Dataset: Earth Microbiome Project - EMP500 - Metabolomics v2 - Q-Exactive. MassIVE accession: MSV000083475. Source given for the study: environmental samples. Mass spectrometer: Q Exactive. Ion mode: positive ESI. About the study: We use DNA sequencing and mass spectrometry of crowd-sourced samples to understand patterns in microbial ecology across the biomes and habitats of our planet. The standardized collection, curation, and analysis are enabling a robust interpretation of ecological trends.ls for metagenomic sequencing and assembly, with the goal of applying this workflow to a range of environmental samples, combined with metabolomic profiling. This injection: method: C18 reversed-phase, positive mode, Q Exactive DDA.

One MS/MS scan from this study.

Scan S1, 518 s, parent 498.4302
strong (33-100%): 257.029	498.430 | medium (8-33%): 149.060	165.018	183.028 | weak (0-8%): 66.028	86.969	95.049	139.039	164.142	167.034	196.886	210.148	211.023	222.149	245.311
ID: By mass alone: 139.039 C7H7O3+, 95.049 C6H7O+.
